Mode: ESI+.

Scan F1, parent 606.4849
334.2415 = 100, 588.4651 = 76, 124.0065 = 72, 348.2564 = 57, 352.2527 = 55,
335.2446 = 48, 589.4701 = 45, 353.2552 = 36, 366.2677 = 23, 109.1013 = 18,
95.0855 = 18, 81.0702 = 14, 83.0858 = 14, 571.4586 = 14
Low-mass fragments fit 109.1013 C8H13+, 95.0855 C7H11+, 83.0858 C6H11+, 81.0702 C6H9+. No formula scored well. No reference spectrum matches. Observed at 539 s.

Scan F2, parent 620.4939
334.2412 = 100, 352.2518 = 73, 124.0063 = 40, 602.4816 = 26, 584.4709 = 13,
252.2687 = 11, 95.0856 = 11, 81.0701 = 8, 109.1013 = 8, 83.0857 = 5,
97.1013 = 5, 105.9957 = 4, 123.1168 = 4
Tentatively Sulfobacin A, CC(C)CCCCCCCCCCCC(O)CC(=O)NC(CS(=O)(=O)O)C(O)CCCCCCCCCCCC(C)C or a related isomer (C34H69NO6S, [M+H]+). Class: Fatty Acyls. Observed at 520 s.
Fragment ions: 81.0701 C6H9+; 83.0857 C6H11+; 95.0856 C7H11+; 97.1013 C7H13+; 109.1013 C8H13+; 124.0063 C2H6NO3S+; 252.2687 C17H34N+; 334.2412 C17H36NO3S+; 352.2518 C17H38NO4S+; 584.4709 C34H66NO4S+ (loss of 2 H2O); 602.4816 C34H68NO5S+ (loss of H2O)
Possible structures for C34H69NO6S [M+H]+ (probability): Sulfobacin A, CC(C)CCCCCCCCCCCC(O)CC(=O)NC(CS(=O)(=O)O)C(O)CCCCCCCCCCCC(C)C 0.54; CCCCCCCCCCCCCCCC(O)C(=O)NC(CS(=O)(=O)O)C(O)CCCCCCCCCCCCCC 0.09; other 0.37

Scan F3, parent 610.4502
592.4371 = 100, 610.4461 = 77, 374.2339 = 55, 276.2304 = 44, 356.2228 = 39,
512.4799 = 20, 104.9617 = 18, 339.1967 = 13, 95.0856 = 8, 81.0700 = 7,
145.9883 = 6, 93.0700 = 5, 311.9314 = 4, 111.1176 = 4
C33H65NNaO5S+; most likely C33H65NO5S as [M+Na]+. No structure assigned. Class: Fatty Acyls. Observed at 525 s.
Fragment ions: 81.0700 C6H9+; 93.0700 C7H9+; 95.0856 C7H11+; 104.9617 H2NaO3S+; 145.9883 C2H5NNaO3S+; 276.2304 C16H31NNaO+; 339.1967 C17H32NaO3S+; 356.2228 C17H35NNaO3S+; 374.2339 C17H37NNaO4S+; 512.4799 C33H63NNaO+ (loss of H2O4S); 592.4371 C33H63NNaO4S+ (loss of H2O); 610.4461 C33H65NNaO5S+ precursor
Possible structures for C33H65NO5S [M+Na]+ (probability): CCCCCCC=CCCCCCCCC(=O)NC(CS(=O)(=O)O)C(O)CCCCCCCCCCCCCC 0.33; other 0.67

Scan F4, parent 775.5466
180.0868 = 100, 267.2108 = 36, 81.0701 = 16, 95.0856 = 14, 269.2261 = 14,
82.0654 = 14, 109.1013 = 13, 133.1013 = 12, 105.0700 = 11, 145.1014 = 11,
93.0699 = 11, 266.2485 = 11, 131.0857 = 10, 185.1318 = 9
Low-mass fragments fit 145.1014 C11H13+, 133.1013 C10H13+, 131.0857 C10H11+, 109.1013 C8H13+, 105.0700 C8H9+, 95.0856 C7H11+, 93.0699 C7H9+, 82.0654 C5H8N+, 81.0701 C6H9+. No formula scored well. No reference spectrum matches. Observed at 523 s.

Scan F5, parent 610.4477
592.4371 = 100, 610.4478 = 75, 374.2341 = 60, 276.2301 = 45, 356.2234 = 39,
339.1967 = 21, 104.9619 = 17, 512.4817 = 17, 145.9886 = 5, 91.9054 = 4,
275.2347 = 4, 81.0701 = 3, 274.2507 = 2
C33H65NNaO5S+; most likely C33H65NO5S as [M+Na]+. No structure assigned. Class: Fatty Acyls. Observed at 536 s.
Fragment ions: 104.9619 H2NaO3S+; 145.9886 C2H5NNaO3S+; 276.2301 C16H31NNaO+; 339.1967 C17H32NaO3S+; 356.2234 C17H35NNaO3S+; 374.2341 C17H37NNaO4S+; 512.4817 C33H63NNaO+ (loss of H2O4S); 592.4371 C33H63NNaO4S+ (loss of H2O); 610.4478 C33H65NNaO5S+ precursor
Possible structures for C33H65NO5S [M+Na]+ (probability): CCCCCCC=CCCCCCCCC(=O)NC(CS(=O)(=O)O)C(O)CCCCCCCCCCCCCC 0.33; other 0.67

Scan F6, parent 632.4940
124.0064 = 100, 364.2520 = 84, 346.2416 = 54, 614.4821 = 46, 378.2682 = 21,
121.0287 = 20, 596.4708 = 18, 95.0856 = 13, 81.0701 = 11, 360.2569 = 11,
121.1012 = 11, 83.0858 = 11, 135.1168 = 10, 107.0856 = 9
C35H70NO6S+; most likely C35H69NO6S as [M+H]+. No structure assigned. Class: Fatty Acyls. A better scan would help confirm this. Observed at 522 s.
Fragment ions: 81.0701 C6H9+; 83.0858 C6H11+; 95.0856 C7H11+; 107.0856 C8H11+; 121.0287 C7H5O2+; 124.0064 C2H6NO3S+; 135.1168 C10H15+; 346.2416 C18H36NO3S+; 360.2569 C19H38NO3S+; 364.2520 C18H38NO4S+; 378.2682 C19H40NO4S+; 596.4708 C35H66NO4S+ (loss of 2 H2O); 614.4821 C35H68NO5S+ (loss of H2O)
Possible structures for C35H69NO6S [M+H]+ (probability): CC(C)CCCCCCCCCCC=CC(O)C(CS(=O)(=O)O)NC(=O)CC(O)CCCCCCCCCCCC(C)C (in silico) 0.06; CCCCCCCCCCCCCC=CC(O)C(CS(=O)(=O)O)NC(=O)C(O)CCCCCCCCCCCCCCC 0.04; other 0.90

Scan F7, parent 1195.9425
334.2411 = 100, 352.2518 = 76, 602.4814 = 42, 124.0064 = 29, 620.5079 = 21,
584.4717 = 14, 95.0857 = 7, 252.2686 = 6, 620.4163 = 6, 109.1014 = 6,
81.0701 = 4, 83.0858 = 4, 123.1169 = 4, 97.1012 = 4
Low-mass fragments fit 109.1014 C8H13+, 95.0857 C7H11+. No formula scored well. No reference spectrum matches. Observed at 521 s.

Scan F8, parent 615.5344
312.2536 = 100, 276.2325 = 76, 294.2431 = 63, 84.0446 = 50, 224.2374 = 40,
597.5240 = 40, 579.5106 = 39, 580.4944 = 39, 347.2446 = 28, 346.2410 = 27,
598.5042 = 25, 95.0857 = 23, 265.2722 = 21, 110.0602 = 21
Losses from the precursor: H2O to 597.5240. Low-mass fragments fit 110.0602 C6H8NO+, 95.0857 C7H11+, 84.0446 C4H6NO+. Often a marker: 84.0446 (glutamate or glutamine fragment); isomers are possible. No formula scored well. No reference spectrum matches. Observed at 542 s.

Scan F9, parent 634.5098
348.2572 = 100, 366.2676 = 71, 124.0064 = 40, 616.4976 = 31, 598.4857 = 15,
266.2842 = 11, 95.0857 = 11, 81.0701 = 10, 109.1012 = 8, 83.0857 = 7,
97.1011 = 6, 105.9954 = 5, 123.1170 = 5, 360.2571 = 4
Ion formula probably C35H72NO6S+. Class: Fatty Acyls. Observed at 547 s.
Fragment ions: 81.0701 C6H9+; 83.0857 C6H11+; 95.0857 C7H11+; 97.1011 C7H13+; 105.9954 C2H4NO2S+; 109.1012 C8H13+; 124.0064 C2H6NO3S+; 266.2842 C18H36N+; 348.2572 C18H38NO3S+; 360.2571 C19H38NO3S+; 366.2676 C18H40NO4S+; 598.4857 C35H68NO4S+ (loss of 2 H2O); 616.4976 C35H70NO5S+ (loss of H2O)

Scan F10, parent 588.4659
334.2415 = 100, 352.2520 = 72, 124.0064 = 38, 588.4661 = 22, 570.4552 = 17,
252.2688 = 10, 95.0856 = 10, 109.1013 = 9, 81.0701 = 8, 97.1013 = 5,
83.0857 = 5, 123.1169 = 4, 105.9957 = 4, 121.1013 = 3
Tentatively CCCCCCC=CCCCCCCCC(=O)NC(CS(=O)(=O)O)C(O)CCCCCCCCCCCCCC or a related isomer (C33H65NO5S, [M+H]+). Class: Fatty Acyls. Observed at 540 s.
Fragment ions: 81.0701 C6H9+; 83.0857 C6H11+; 95.0856 C7H11+; 97.1013 C7H13+; 109.1013 C8H13+; 124.0064 C2H6NO3S+; 252.2688 C17H34N+; 334.2415 C17H36NO3S+; 352.2520 C17H38NO4S+; 570.4552 C33H64NO4S+ (loss of H2O); 588.4661 C33H66NO5S+ precursor
Possible structures for C33H65NO5S [M+H]+ (probability): CCCCCCC=CCCCCCCCC(=O)NC(CS(=O)(=O)O)C(O)CCCCCCCCCCCCCC 0.58; other 0.42

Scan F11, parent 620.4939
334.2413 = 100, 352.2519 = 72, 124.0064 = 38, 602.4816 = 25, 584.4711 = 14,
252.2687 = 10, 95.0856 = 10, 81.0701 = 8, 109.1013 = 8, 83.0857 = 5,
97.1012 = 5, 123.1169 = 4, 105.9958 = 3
Tentatively Sulfobacin A, CC(C)CCCCCCCCCCCC(O)CC(=O)NC(CS(=O)(=O)O)C(O)CCCCCCCCCCCC(C)C or a related isomer (C34H69NO6S, [M+H]+). Class: Fatty Acyls. Observed at 526 s.
Fragment ions: 81.0701 C6H9+; 83.0857 C6H11+; 95.0856 C7H11+; 97.1012 C7H13+; 109.1013 C8H13+; 124.0064 C2H6NO3S+; 252.2687 C17H34N+; 334.2413 C17H36NO3S+; 352.2519 C17H38NO4S+; 584.4711 C34H66NO4S+ (loss of 2 H2O); 602.4816 C34H68NO5S+ (loss of H2O)
Possible structures for C34H69NO6S [M+H]+ (probability): Sulfobacin A, CC(C)CCCCCCCCCCCC(O)CC(=O)NC(CS(=O)(=O)O)C(O)CCCCCCCCCCCC(C)C 0.54; CCCCCCCCCCCCCCCC(O)C(=O)NC(CS(=O)(=O)O)C(O)CCCCCCCCCCCCCC 0.09; other 0.37

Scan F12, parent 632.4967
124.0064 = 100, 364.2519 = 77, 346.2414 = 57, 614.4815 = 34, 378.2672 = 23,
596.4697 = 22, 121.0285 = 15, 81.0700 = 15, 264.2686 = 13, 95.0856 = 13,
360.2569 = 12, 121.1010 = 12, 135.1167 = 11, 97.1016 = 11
Low-mass fragments fit 135.1167 C10H15+, 97.1016 C7H13+, 95.0856 C7H11+, 81.0700 C6H9+. No formula scored well. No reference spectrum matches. Observed at 525 s.

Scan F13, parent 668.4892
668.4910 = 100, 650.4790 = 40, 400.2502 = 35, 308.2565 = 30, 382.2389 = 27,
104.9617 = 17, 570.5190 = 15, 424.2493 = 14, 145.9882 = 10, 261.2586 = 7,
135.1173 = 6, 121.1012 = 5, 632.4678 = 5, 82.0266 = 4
C36H71NNaO6S+; most likely C36H71NO6S as [M+Na]+. No structure assigned. Another ion of the same compound would help confirm this. Observed at 543 s.
Fragment ions: 82.0266 C2H5NNaO+; 104.9617 H2NaO3S+; 135.1173 C10H15+; 145.9882 C2H5NNaO3S+; 261.2586 C19H33+; 308.2565 C17H35NNaO2+; 382.2389 C19H37NNaO3S+; 400.2502 C19H39NNaO4S+; 424.2493 C21H39NNaO4S+; 650.4790 C36H69NNaO5S+ (loss of H2O); 668.4910 C36H71NNaO6S+ precursor

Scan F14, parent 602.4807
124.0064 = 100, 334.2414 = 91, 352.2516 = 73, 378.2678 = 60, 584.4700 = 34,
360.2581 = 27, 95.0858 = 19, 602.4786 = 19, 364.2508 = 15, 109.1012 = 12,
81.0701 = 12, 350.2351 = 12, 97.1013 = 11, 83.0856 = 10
Tentatively CCCCCCCC=CCCCCCCCC(=O)NC(CS(=O)(=O)O)C(O)CCCCCCCCCCCCCC or a related isomer (C34H67NO5S, [M+H]+). Class: Fatty Acyls. Observed at 541 s.
Fragment ions: 81.0701 C6H9+; 83.0856 C6H11+; 95.0858 C7H11+; 97.1013 C7H13+; 109.1012 C8H13+; 124.0064 C2H6NO3S+; 334.2414 C17H36NO3S+; 350.2351 C17H36NO4S+; 352.2516 C17H38NO4S+; 360.2581 C19H38NO3S+; 364.2508 C18H38NO4S+; 378.2678 C19H40NO4S+; 584.4700 C34H66NO4S+ (loss of H2O); 602.4786 C34H68NO5S+ precursor
Possible structures (probability): CCCCCCCC=CCCCCCCCC(=O)NC(CS(=O)(=O)O)C(O)CCCCCCCCCCCCCC as [M+H]+ 0.26; Sulfobacin A, CC(C)CCCCCCCCCCCC(O)CC(=O)NC(CS(=O)(=O)O)C(O)CCCCCCCCCCCC(C)C as [M+H-H2O]+ 0.07; other 0.67

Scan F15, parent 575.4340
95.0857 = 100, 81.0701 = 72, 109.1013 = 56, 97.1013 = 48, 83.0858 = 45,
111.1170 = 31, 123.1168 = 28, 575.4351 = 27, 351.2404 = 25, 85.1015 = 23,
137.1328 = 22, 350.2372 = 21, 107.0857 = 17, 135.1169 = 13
Ion formula probably C32H63O6S+. Another ion of the same compound would help confirm this. Observed at 542 s.
Fragment ions: 81.0701 C6H9+; 83.0858 C6H11+; 85.1015 C6H13+; 95.0857 C7H11+; 97.1013 C7H13+; 107.0857 C8H11+; 109.1013 C8H13+; 111.1170 C8H15+; 135.1169 C10H15+; 137.1328 C10H17+; 575.4351 C32H63O6S+ precursor

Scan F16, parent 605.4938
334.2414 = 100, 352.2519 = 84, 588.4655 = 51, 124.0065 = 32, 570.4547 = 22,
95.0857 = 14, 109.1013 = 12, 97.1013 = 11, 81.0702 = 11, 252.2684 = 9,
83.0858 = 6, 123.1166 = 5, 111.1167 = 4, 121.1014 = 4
Ion formula probably C33H69N2O5S+. Observed at 534 s.
Fragment ions: 81.0702 C6H9+; 83.0858 C6H11+; 95.0857 C7H11+; 97.1013 C7H13+; 109.1013 C8H13+; 111.1167 C8H15+; 124.0065 C2H6NO3S+; 252.2684 C17H34N+; 334.2414 C17H36NO3S+; 352.2519 C17H38NO4S+; 570.4547 C33H64NO4S+ (loss of H2O + NH3); 588.4655 C33H66NO5S+ (loss of NH3)

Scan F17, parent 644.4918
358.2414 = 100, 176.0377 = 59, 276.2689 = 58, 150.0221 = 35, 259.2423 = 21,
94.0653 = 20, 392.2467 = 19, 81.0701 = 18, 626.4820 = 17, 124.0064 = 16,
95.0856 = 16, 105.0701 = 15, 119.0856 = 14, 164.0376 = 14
Ion formula probably C36H70NO6S+. Observed at 533 s.
Fragment ions: 81.0701 C6H9+; 94.0653 C6H8N+; 95.0856 C7H11+; 105.0701 C8H9+; 119.0856 C9H11+; 124.0064 C2H6NO3S+; 150.0221 C4H8NO3S+; 164.0376 C5H10NO3S+; 176.0377 C6H10NO3S+; 259.2423 C19H31+; 276.2689 C19H34N+; 358.2414 C19H36NO3S+; 392.2467 C19H38NO5S+; 626.4820 C36H68NO5S+ (loss of H2O)
Possible structures for C36H69NO6S [M+H]+ (probability): CCCCCCCCCCC=CCCC=CC(O)C(CS(=O)(=O)O)NC(=O)C(O)CCCCCCCCCCCCCCC 0.09; CC(C)CCCCCCCC=CCCC=CC(O)C(CS(=O)(=O)O)NC(=O)CC(O)CCCCCCCCCCCC(C)C (in silico) 0.06; other 0.85

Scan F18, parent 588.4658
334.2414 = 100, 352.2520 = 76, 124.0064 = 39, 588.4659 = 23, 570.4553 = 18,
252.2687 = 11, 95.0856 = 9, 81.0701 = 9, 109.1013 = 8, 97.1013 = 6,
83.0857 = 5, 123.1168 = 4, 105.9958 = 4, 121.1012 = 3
Tentatively CCCCCCC=CCCCCCCCC(=O)NC(CS(=O)(=O)O)C(O)CCCCCCCCCCCCCC or a related isomer (C33H65NO5S, [M+H]+). Class: Fatty Acyls. Observed at 534 s.
Fragment ions: 81.0701 C6H9+; 83.0857 C6H11+; 95.0856 C7H11+; 97.1013 C7H13+; 109.1013 C8H13+; 124.0064 C2H6NO3S+; 252.2687 C17H34N+; 334.2414 C17H36NO3S+; 352.2520 C17H38NO4S+; 570.4553 C33H64NO4S+ (loss of H2O); 588.4659 C33H66NO5S+ precursor
Possible structures for C33H65NO5S [M+H]+ (probability): CCCCCCC=CCCCCCCCC(=O)NC(CS(=O)(=O)O)C(O)CCCCCCCCCCCCCC 0.59; other 0.41

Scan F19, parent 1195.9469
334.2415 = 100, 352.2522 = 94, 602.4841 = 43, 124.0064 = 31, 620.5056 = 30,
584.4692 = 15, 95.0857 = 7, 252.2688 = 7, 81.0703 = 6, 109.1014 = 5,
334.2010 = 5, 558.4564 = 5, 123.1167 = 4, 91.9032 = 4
Low-mass fragments fit 109.1014 C8H13+, 95.0857 C7H11+, 81.0703 C6H9+. No formula scored well. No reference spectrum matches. Observed at 525 s.

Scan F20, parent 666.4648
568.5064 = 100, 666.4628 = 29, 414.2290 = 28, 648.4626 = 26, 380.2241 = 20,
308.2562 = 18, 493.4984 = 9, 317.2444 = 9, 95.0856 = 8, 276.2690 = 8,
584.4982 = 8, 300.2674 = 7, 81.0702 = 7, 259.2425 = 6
Low-mass fragments fit 95.0856 C7H11+, 81.0702 C6H9+. No formula scored well. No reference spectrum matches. Observed at 529 s.

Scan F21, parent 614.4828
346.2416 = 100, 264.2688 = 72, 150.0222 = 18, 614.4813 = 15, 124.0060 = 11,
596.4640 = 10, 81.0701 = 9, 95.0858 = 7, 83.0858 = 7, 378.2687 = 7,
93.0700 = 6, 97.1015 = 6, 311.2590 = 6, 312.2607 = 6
Low-mass fragments fit 97.1015 C7H13+, 95.0858 C7H11+, 93.0700 C7H9+, 83.0858 C6H11+, 81.0701 C6H9+. No formula scored well. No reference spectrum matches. Observed at 538 s.

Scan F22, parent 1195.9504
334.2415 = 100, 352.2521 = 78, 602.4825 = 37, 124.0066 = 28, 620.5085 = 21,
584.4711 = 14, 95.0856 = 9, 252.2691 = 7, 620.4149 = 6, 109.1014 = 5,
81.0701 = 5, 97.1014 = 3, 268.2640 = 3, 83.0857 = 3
Low-mass fragments fit 109.1014 C8H13+, 95.0856 C7H11+. No formula scored well. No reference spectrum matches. Observed at 522 s.

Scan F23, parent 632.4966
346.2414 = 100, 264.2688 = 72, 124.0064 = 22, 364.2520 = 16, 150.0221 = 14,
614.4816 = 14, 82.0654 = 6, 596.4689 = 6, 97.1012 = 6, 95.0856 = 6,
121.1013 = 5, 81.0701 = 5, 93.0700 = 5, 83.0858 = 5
Low-mass fragments fit 97.1012 C7H13+, 95.0856 C7H11+, 93.0700 C7H9+, 82.0654 C5H8N+, 81.0701 C6H9+. No formula scored well. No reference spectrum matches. Observed at 531 s.

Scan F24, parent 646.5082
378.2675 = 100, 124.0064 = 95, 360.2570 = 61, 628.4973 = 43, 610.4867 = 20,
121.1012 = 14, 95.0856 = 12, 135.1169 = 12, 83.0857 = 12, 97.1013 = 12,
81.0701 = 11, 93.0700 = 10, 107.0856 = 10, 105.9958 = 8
C36H72NO6S+; most likely C36H71NO6S as [M+H]+. No structure assigned. Observed at 540 s.
Fragment ions: 81.0701 C6H9+; 83.0857 C6H11+; 93.0700 C7H9+; 95.0856 C7H11+; 97.1013 C7H13+; 105.9958 C2H4NO2S+; 107.0856 C8H11+; 124.0064 C2H6NO3S+; 135.1169 C10H15+; 360.2570 C19H38NO3S+; 378.2675 C19H40NO4S+; 610.4867 C36H68NO4S+ (loss of 2 H2O); 628.4973 C36H70NO5S+ (loss of H2O)
Possible structures for C36H71NO6S [M+H]+ (probability): CC(C)CCCCCCCCCCCC=CC(O)C(CS(=O)(=O)O)NC(=O)CC(O)CCCCCCCCCCCC(C)C (in silico) 0.15; CCCCCCCCCCCCCCC=CC(O)C(CS(=O)(=O)O)NC(=O)C(O)CCCCCCCCCCCCCCC 0.05; other 0.80

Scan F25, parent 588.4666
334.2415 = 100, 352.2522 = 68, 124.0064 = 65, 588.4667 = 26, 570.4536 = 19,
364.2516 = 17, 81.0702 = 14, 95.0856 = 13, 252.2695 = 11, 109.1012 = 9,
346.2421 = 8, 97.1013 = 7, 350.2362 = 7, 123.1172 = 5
Tentatively CCCCCCC=CCCCCCCCC(=O)NC(CS(=O)(=O)O)C(O)CCCCCCCCCCCCCC or a related isomer (C33H65NO5S, [M+H]+). Class: Fatty Acyls. Observed at 522 s.
Fragment ions: 81.0702 C6H9+; 95.0856 C7H11+; 97.1013 C7H13+; 109.1012 C8H13+; 124.0064 C2H6NO3S+; 252.2695 C17H34N+; 334.2415 C17H36NO3S+; 346.2421 C18H36NO3S+; 350.2362 C17H36NO4S+; 352.2522 C17H38NO4S+; 364.2516 C18H38NO4S+; 570.4536 C33H64NO4S+ (loss of H2O); 588.4667 C33H66NO5S+ precursor
Possible structures for C33H65NO5S [M+H]+ (probability): CCCCCCC=CCCCCCCCC(=O)NC(CS(=O)(=O)O)C(O)CCCCCCCCCCCCCC 0.56; other 0.44

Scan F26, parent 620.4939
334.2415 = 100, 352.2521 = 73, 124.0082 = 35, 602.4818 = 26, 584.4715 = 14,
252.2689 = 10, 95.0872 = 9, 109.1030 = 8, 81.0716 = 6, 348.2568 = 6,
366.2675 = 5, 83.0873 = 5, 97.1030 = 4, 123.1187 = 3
Tentatively Sulfobacin A, CC(C)CCCCCCCCCCCC(O)CC(=O)NC(CS(=O)(=O)O)C(O)CCCCCCCCCCCC(C)C or a related isomer (C34H69NO6S, [M+H]+). Class: Fatty Acyls. Observed at 532 s.
Fragment ions: 252.2689 C17H34N+; 334.2415 C17H36NO3S+; 348.2568 C18H38NO3S+; 352.2521 C17H38NO4S+; 366.2675 C18H40NO4S+; 584.4715 C34H66NO4S+ (loss of 2 H2O); 602.4818 C34H68NO5S+ (loss of H2O)
Possible structures for C34H69NO6S [M+H]+ (probability): Sulfobacin A, CC(C)CCCCCCCCCCCC(O)CC(=O)NC(CS(=O)(=O)O)C(O)CCCCCCCCCCCC(C)C 0.53; CCCCCCCCCCCCCCCC(O)C(=O)NC(CS(=O)(=O)O)C(O)CCCCCCCCCCCCCC 0.09; other 0.38

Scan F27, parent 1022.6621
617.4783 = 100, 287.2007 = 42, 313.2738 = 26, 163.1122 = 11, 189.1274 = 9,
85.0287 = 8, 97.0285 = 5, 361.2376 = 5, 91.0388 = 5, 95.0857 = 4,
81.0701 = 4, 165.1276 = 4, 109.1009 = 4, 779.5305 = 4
Ion formula probably C52H96NO18+. Observed at 523 s.
Fragment ions: 81.0701 C6H9+; 85.0287 C4H5O2+; 91.0388 C3H7O3+; 95.0857 C7H11+; 97.0285 C5H5O2+; 163.1122 C11H15O+; 165.1276 C11H17O+; 189.1274 C13H17O+; 287.2007 C19H27O2+; 313.2738 C19H37O3+; 361.2376 C22H33O4+; 617.4783 C38H65O6+

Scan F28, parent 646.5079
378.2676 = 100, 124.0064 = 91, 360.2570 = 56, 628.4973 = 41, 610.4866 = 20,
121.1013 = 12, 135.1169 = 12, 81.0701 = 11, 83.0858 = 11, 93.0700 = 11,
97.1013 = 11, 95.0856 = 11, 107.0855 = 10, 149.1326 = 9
C36H72NO6S+; most likely C36H71NO6S as [M+H]+. No structure assigned. Observed at 546 s.
Fragment ions: 81.0701 C6H9+; 83.0858 C6H11+; 93.0700 C7H9+; 95.0856 C7H11+; 97.1013 C7H13+; 107.0855 C8H11+; 124.0064 C2H6NO3S+; 135.1169 C10H15+; 149.1326 C11H17+; 360.2570 C19H38NO3S+; 378.2676 C19H40NO4S+; 610.4866 C36H68NO4S+ (loss of 2 H2O); 628.4973 C36H70NO5S+ (loss of H2O)
Possible structures for C36H71NO6S [M+H]+ (probability): CC(C)CCCCCCCCCCCC=CC(O)C(CS(=O)(=O)O)NC(=O)CC(O)CCCCCCCCCCCC(C)C (in silico) 0.15; CCCCCCCCCCCCCCC=CC(O)C(CS(=O)(=O)O)NC(=O)C(O)CCCCCCCCCCCCCCC 0.05; other 0.80

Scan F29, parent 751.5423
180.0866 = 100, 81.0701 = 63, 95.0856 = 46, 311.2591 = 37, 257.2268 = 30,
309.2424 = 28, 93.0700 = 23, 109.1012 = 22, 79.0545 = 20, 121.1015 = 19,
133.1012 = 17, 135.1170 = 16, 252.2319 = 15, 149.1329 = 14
Low-mass fragments fit 149.1329 C11H17+, 135.1170 C10H15+, 133.1012 C10H13+, 109.1012 C8H13+, 95.0856 C7H11+, 93.0700 C7H9+, 81.0701 C6H9+, 79.0545 C6H7+. No formula scored well. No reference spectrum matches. Observed at 546 s.

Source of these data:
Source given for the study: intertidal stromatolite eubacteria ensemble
Mass spectrometer: Q Exactive
Preparation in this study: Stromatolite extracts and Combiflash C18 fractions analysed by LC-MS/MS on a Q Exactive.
Sample metadata: setting: intertidal pool
Project: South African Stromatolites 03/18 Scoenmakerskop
